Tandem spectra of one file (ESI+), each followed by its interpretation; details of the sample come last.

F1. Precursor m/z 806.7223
strong (>30%): 509.531 [C34H69O2+] 547.572 561.584
medium (5-30%): 507.536 519.523 521.545 533.538 575.624 589.597 789.794
Annotation: Ion formula probably C50H96NO6+. tR 27.0 min.

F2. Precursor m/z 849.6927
strong (>30%): 569.506 621.544
medium (5-30%): 547.477 567.521 571.515 593.521 595.531 [C37H71O5+] 599.541 [C40H71O3+] 623.541 [C42H71O3+]
Annotation: Ion formula probably C53H94NaO6+. tR 26.8 min.

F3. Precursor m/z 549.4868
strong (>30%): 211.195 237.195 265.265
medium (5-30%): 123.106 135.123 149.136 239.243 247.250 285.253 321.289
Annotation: Ion formula probably C35H65O4+. Much of the strong signal is not assigned to this ion. tR 27.2 min.

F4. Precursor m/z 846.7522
strong (>30%): 547.544 [C37H71O2+] 549.505 573.563 [C39H73O2+] 575.540 [C38H71O3+] 601.578 [C37H77O5+] 829.784
medium (5-30%): 811.796
Annotation: Ion formula C53H100NO6+; adduct and structure open. Class: Glycerolipids. A better scan would help confirm this. tR 27.3 min.

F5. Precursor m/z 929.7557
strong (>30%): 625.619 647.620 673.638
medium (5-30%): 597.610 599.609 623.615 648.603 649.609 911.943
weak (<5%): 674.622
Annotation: Ion formula C59H102NaO6+; adduct and structure open. A better scan would help confirm this. tR 27.6 min.

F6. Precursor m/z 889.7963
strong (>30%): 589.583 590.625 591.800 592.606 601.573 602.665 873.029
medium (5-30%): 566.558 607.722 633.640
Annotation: Ion formula probably C55H105N2O6+. This ion alone may not settle the call. tR 27.8 min.

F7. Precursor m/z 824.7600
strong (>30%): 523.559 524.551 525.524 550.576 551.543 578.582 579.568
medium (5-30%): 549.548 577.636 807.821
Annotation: Ion formula probably C51H100NO6+. The selected precursor is its M+2 isotope peak. tR 27.7 min.

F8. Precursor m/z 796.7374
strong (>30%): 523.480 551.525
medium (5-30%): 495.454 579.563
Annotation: Ion formula probably C49H98NO6+. tR 27.7 min.

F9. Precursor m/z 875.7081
strong (>30%): 595.596 597.558 [C39H74NaO2+] 619.564
medium (5-30%): 573.573 575.606 593.544 598.482 621.561 857.892
weak (<5%): 647.617
Annotation: C55H96NaO6+; most likely C55H96O6 as [M+Na]+. No structure assigned. Class: Glycerolipids. A better scan would help confirm this. tR 26.9 min.

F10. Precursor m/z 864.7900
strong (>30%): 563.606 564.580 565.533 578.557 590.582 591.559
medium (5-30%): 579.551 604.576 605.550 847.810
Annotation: Ion formula probably C54H104NO6+. The selected precursor is its M+2 isotope peak. tR 27.9 min.

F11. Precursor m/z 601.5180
strong (>30%): 95.085 [C7H11+] 601.519 [C39H69O4+ (precursor)]
medium (5-30%): 97.101 [C7H13+] 109.101 [C8H13+] 121.101 [C9H13+] 123.117 [C9H15+] 135.117 [C10H15+] 149.133 [C11H17+] 263.237 [C18H31O+] 265.253 [C18H33O+]
Annotation: Ion formula probably C39H69O4+. tR 27.3 min.

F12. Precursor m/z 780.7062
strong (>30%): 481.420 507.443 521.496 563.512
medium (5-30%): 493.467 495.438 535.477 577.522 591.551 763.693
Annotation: Ion formula C48H94NO6+; adduct and structure open. A better scan would help confirm this. tR 27.0 min.

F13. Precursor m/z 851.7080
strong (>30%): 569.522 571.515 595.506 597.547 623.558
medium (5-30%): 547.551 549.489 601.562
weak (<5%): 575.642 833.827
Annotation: Ion formula probably C53H96NaO6+. A better scan would help confirm this. tR 27.3 min.

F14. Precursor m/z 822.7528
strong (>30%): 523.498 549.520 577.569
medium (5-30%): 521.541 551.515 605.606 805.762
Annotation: Ion formula C51H100NO6+; adduct and structure open. A better scan would help confirm this. tR 27.8 min.

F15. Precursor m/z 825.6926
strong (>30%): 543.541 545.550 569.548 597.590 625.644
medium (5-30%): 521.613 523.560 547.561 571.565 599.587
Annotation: Ion formula C51H94NaO6+; adduct and structure open. A better scan would help confirm this. tR 27.2 min.

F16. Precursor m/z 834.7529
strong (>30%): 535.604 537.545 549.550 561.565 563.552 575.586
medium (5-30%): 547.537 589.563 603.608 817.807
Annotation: Ion formula probably C52H100NO6+. tR 27.4 min.

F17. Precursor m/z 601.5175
strong (>30%): 95.085 [C7H11+] 109.101 [C8H13+] 121.101 [C9H13+] 601.520 [C39H69O4+ (precursor)]
medium (5-30%): 97.101 [C7H13+] 123.117 [C9H15+] 135.117 [C10H15+] 149.133 [C11H17+] 263.237 [C18H31O+] 265.253 [C18H33O+]
Annotation: C39H69O4+; most likely C39H70O5 as [M+H-H2O]+. No structure assigned. tR 27.8 min.

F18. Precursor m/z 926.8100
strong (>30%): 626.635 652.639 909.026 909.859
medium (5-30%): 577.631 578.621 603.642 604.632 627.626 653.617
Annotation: Ion formula probably C59H106NO6+. The selected precursor is its M+2 isotope peak. tR 27.6 min.

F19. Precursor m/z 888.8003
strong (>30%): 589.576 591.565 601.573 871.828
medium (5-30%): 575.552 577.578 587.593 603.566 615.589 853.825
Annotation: Ion formula probably C56H106NO6+. A better scan would help confirm this. tR 28.1 min.

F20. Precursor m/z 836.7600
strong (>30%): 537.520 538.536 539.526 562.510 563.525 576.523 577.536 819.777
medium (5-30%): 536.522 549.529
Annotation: Ion formula probably C52H100NO6+. The selected precursor is its M+2 isotope peak. tR 27.5 min.

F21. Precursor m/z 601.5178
strong (>30%): 95.085 [C7H11+] 109.101 [C8H13+] 601.519 [C39H69O4+ (precursor)]
medium (5-30%): 97.101 [C7H13+] 121.101 [C9H13+] 123.117 [C9H15+] 135.117 [C10H15+] 149.133 [C11H17+] 263.237 [C18H31O+] 265.253 [C18H33O+]
Annotation: Ion formula probably C39H69O4+. tR 26.8 min.

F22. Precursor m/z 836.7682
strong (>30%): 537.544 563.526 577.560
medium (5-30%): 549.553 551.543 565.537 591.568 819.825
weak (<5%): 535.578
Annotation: Ion formula C52H102NO6+; adduct and structure open. A better scan would help confirm this. tR 28.0 min.

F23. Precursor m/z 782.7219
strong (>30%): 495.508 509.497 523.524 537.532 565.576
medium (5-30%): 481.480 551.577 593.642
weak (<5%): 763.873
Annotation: Ion formula probably C48H96NO6+. tR 27.5 min.

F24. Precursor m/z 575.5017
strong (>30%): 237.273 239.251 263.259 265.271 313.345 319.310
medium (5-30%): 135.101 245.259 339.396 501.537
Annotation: Ion formula C37H67O4+; adduct and structure open. A better scan would help confirm this. Much of the strong signal is not assigned to this ion. tR 27.2 min.

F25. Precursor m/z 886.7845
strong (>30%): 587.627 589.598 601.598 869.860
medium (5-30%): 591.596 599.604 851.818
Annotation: Ion formula C56H104NO6+; adduct and structure open. A better scan would help confirm this. Much of the strong signal is not assigned to this ion. tR 27.5 min.

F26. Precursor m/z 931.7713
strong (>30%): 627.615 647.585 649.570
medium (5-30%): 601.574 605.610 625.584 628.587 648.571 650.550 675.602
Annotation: Ion formula C59H104NaO6+; adduct and structure open. A better scan would help confirm this. tR 28.1 min.

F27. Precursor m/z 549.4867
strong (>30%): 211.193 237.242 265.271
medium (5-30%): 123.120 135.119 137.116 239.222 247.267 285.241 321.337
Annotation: Ion formula probably C35H65O4+. Much of the strong signal is not assigned to this ion. tR 27.7 min.

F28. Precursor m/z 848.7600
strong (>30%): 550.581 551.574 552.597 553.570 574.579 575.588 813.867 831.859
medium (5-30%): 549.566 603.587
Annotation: Ion formula probably C53H100NO6+. The selected precursor is its M+2 isotope peak. tR 27.4 min.

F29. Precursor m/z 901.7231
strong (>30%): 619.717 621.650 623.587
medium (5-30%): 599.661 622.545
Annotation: Ion formula C57H98NaO6+; adduct and structure open. A better scan would help confirm this. tR 26.9 min.

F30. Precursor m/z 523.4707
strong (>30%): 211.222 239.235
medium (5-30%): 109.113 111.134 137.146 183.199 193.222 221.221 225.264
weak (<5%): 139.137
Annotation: Ion formula C33H63O4+; adduct and structure open. A better scan would help confirm this. tR 27.7 min.

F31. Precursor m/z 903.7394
strong (>30%): 597.619 [C39H81O3+] 599.653 621.630 623.646 625.625 [C42H82NaO+] 647.645
medium (5-30%): 571.565 [C36H75O4+] 619.596 649.654 885.984
Annotation: C57H100NaO6+; most likely C57H100O6 as [M+Na]+. No structure assigned. Class: Glycerolipids. A better scan would help confirm this. tR 27.5 min.

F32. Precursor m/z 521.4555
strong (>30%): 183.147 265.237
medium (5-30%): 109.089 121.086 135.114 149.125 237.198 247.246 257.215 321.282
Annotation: Ion formula probably C33H61O4+. Much of the strong signal is not assigned to this ion. tR 27.2 min.

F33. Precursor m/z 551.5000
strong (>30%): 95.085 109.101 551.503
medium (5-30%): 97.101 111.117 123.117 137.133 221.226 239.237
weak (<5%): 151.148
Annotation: Small ions: 151.148 C11H19+, 137.133 C10H17+, 123.117 C9H15+, 111.117 C8H15+, 109.101 C8H13+, 97.101 C7H13+, 95.085 C7H11+. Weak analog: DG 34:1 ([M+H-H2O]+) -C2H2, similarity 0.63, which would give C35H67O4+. tR 27.8 min.

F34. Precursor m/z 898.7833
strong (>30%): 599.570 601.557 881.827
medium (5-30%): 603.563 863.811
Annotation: Ion formula C57H104NO6+; adduct and structure open. A better scan would help confirm this. tR 27.4 min.

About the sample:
Sample origin: Homo sapiens
MS platform: LTQ Velos ETD
Sample: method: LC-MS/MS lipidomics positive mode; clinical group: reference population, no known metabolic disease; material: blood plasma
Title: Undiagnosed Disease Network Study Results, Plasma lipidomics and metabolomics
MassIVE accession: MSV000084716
